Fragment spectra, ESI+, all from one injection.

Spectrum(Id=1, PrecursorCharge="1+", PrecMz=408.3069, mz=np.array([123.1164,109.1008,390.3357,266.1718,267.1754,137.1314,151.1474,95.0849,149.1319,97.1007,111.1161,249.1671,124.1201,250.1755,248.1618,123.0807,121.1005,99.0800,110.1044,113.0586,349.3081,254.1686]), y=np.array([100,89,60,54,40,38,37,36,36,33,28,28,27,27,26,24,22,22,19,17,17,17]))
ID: Fragments with one fitting formula: 151.1474 C11H19+, 149.1319 C11H17+, 137.1314 C10H17+, 123.1164 C9H15+, 123.0807 C8H11O+, 121.1005 C9H13+, 111.1161 C8H15+, 109.1008 C8H13+, 97.1007 C7H13+, 95.0849 C7H11+. Formula: undetermined. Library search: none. tR 1488 s.

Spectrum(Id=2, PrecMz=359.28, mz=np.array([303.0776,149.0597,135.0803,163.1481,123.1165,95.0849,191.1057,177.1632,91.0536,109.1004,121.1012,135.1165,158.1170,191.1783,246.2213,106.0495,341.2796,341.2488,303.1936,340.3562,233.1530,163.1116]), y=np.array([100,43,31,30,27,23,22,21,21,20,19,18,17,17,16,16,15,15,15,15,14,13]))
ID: Fragments with one fitting formula: 158.1170 C8H16NO2+, 135.1165 C10H15+, 135.0803 C9H11O+, 123.1165 C9H15+, 121.1012 C9H13+, 109.1004 C8H13+, 106.0495 C3H8NO3+, 95.0849 C7H11+, 91.0536 C7H7+. Often a marker: 91.0536 (benzyl or tropylium); isomers are possible. Formula: undetermined. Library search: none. tR 1489 s.

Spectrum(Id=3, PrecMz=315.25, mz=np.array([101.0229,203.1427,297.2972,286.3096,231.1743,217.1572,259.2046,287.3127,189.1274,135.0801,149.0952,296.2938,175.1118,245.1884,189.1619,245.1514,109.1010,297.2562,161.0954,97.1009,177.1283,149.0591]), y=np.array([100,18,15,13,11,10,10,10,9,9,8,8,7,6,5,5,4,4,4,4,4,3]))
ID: Fragments with one fitting formula: 101.0229 C4H5O3+. Formula: undetermined. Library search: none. tR 1571 s.

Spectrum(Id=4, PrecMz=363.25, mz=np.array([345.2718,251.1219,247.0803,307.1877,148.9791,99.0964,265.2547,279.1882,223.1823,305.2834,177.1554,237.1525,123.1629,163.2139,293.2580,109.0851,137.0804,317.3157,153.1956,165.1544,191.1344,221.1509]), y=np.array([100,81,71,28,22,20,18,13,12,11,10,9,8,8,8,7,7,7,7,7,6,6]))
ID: Formula: undetermined. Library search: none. tR 1554 s.

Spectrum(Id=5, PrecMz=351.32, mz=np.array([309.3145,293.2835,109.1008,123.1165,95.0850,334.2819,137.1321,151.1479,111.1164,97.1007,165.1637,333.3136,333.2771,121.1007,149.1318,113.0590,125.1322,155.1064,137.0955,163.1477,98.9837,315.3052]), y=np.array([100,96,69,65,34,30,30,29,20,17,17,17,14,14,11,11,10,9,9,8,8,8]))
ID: Fragments with one fitting formula: 151.1479 C11H19+, 149.1318 C11H17+, 137.1321 C10H17+, 125.1322 C9H17+, 123.1165 C9H15+, 121.1007 C9H13+, 111.1164 C8H15+, 109.1008 C8H13+, 97.1007 C7H13+, 95.0850 C7H11+. Formula: undetermined. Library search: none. tR 1596 s.

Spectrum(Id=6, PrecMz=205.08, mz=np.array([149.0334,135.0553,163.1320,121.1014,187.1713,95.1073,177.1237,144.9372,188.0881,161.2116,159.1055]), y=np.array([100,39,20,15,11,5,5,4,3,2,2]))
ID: Formula: undetermined. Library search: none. tR 1495 s.

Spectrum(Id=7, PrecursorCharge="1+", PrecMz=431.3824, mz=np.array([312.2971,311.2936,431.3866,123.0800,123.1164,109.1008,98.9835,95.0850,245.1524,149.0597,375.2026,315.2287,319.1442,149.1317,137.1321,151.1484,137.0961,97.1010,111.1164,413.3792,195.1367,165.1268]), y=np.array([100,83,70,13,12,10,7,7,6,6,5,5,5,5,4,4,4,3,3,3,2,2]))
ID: Fragments with one fitting formula: 123.1164 C9H15+, 123.0800 C8H11O+, 109.1008 C8H13+, 95.0850 C7H11+. Formula: undetermined. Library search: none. tR 1600 s.

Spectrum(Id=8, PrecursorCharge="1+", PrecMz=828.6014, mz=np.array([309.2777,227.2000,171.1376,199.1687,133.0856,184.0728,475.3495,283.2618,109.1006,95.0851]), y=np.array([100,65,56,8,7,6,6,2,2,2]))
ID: Fragments with one fitting formula: 171.1376 C10H19O2+, 133.0856 C6H13O3+. Formula: undetermined. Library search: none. tR 1461 s.

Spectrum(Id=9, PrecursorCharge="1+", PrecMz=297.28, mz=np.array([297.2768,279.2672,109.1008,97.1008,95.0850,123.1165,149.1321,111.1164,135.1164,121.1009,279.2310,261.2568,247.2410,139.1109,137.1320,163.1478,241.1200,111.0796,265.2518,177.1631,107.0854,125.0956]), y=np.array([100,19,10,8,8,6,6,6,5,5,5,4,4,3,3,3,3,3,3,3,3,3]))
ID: Fragments with one fitting formula: 137.1320 C10H17+, 125.0956 C8H13O+, 123.1165 C9H15+, 111.1164 C8H15+, 109.1008 C8H13+, 97.1008 C7H13+, 95.0850 C7H11+. Formula: undetermined. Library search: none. tR 1541 s.

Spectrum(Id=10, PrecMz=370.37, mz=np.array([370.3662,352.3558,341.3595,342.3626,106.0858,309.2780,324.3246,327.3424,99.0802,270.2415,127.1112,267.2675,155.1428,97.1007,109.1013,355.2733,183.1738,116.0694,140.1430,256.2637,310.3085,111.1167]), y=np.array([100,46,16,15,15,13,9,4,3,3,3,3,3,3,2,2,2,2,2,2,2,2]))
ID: Fragments with one fitting formula: 155.1428 C10H19O+, 109.1013 C8H13+, 106.0858 C4H12NO2+, 99.0802 C6H11O+, 97.1007 C7H13+. Formula: undetermined. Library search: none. tR 1460 s.

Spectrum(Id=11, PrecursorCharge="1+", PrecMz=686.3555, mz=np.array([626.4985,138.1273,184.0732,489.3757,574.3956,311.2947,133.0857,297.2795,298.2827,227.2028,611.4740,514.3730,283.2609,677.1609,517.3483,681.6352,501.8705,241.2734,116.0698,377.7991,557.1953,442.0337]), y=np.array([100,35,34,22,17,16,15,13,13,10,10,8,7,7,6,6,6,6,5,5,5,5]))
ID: Fragments with one fitting formula: 138.1273 C9H16N+, 133.0857 C6H13O3+, 116.0698 C5H10NO2+. Formula: undetermined. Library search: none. tR 1546 s.

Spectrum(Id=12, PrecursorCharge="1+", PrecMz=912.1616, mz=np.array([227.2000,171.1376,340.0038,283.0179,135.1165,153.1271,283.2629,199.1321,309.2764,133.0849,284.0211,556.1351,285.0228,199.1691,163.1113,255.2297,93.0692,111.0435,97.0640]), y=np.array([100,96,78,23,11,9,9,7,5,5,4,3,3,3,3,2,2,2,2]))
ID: Fragments with one fitting formula: 171.1376 C10H19O2+, 153.1271 C10H17O+, 135.1165 C10H15+. Formula: undetermined. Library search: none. tR 1504 s.

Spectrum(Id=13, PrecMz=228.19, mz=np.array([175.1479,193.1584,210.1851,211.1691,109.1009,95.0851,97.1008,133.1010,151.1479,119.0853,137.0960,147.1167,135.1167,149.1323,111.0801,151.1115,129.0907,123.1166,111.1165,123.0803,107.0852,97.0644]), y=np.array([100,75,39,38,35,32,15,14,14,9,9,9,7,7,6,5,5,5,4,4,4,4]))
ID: Formula: undetermined. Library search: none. tR 1493 s.

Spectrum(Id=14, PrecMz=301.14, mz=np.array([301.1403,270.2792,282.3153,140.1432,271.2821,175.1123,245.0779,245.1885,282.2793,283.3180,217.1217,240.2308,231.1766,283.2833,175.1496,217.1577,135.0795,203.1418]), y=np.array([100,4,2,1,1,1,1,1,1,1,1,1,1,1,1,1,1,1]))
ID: Fragments with one fitting formula: 140.1432 C9H18N+. Formula: undetermined. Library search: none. tR 1608 s.

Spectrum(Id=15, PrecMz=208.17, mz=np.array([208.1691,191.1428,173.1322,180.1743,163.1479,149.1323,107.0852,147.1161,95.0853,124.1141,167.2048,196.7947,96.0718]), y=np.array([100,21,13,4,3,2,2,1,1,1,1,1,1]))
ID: Fragments with one fitting formula: 163.1479 C12H19+, 149.1323 C11H17+, 147.1161 C11H15+, 107.0852 C8H11+, 95.0853 C7H11+. Formula: undetermined. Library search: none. tR 1555 s.

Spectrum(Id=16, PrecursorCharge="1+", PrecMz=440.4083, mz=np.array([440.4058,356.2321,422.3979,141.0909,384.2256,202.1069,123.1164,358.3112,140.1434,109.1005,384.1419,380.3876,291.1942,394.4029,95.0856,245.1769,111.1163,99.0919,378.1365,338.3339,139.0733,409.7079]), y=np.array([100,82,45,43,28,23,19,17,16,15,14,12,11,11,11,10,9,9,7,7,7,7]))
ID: Fragments with one fitting formula: 141.0909 C8H13O2+, 140.1434 C9H18N+, 123.1164 C9H15+, 111.1163 C8H15+, 109.1005 C8H13+, 99.0919 C5H11N2+, 95.0856 C7H11+. Formula: undetermined. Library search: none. tR 1551 s.

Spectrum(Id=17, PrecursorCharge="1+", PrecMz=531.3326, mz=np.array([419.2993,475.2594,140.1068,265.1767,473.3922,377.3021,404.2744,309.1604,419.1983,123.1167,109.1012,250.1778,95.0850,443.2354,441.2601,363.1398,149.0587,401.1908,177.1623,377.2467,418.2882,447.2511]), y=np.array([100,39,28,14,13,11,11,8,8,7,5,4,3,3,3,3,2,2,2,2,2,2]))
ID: Fragments with one fitting formula: 140.1068 C8H14NO+, 123.1167 C9H15+, 109.1012 C8H13+. Formula: undetermined. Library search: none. tR 1584 s.

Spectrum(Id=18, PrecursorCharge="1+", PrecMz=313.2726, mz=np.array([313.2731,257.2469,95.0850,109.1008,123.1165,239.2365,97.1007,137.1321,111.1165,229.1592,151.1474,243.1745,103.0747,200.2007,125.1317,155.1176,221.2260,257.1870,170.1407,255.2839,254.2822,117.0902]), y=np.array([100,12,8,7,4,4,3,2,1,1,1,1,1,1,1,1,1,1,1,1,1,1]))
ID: Fragments with one fitting formula: 151.1474 C11H19+, 137.1321 C10H17+, 125.1317 C9H17+, 123.1165 C9H15+, 111.1165 C8H15+, 109.1008 C8H13+, 97.1007 C7H13+, 95.0850 C7H11+. Formula: undetermined. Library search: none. tR 1534 s.

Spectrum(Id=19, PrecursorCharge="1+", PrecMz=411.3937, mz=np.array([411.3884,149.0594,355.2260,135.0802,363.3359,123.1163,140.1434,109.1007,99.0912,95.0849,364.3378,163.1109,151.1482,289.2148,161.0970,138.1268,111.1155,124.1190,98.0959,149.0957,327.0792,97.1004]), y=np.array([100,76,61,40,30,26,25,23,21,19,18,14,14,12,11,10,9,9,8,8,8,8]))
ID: Fragments with one fitting formula: 151.1482 C11H19+, 149.0957 C10H13O+, 140.1434 C9H18N+, 138.1268 C9H16N+, 135.0802 C9H11O+, 123.1163 C9H15+, 109.1007 C8H13+, 99.0912 C5H11N2+, 98.0959 C6H12N+, 97.1004 C7H13+, 95.0849 C7H11+. Formula: undetermined. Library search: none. tR 1469 s.

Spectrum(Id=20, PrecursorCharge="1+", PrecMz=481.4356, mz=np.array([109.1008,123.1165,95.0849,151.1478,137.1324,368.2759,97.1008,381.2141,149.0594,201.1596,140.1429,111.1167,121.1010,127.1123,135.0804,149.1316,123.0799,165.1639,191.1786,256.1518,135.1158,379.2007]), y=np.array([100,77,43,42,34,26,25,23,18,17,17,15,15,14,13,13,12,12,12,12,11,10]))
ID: Fragments with one fitting formula: 165.1639 C12H21+, 151.1478 C11H19+, 149.1316 C11H17+, 140.1429 C9H18N+, 137.1324 C10H17+, 135.1158 C10H15+, 135.0804 C9H11O+, 123.1165 C9H15+, 121.1010 C9H13+, 111.1167 C8H15+, 109.1008 C8H13+, 97.1008 C7H13+, 95.0849 C7H11+. Formula: undetermined. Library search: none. tR 1547 s.

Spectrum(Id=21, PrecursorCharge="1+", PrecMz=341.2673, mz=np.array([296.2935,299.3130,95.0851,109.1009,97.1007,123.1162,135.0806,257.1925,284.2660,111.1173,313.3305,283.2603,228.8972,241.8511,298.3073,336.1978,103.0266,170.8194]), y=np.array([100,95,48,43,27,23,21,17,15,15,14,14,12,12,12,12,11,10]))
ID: Fragments with one fitting formula: 135.0806 C9H11O+, 123.1162 C9H15+, 111.1173 C8H15+, 109.1009 C8H13+, 97.1007 C7H13+, 95.0851 C7H11+. Formula: undetermined. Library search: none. tR 1545 s.

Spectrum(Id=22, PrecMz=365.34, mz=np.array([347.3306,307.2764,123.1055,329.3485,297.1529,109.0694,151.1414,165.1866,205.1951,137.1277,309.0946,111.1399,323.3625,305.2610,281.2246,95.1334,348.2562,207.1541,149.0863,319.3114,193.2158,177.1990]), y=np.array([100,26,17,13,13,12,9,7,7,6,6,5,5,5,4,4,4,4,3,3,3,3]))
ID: Formula: undetermined. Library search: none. tR 1602 s.

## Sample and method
Source: Homo sapiens
Mass spectrometer: LTQ Orbitrap Velos
Method: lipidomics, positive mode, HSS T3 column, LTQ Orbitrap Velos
Extract: MPLEx chloroform phase (lipids)
Material: primary human microvascular endothelial cells
Time: 36 h
Treatment: icMERS-CoV infection
Data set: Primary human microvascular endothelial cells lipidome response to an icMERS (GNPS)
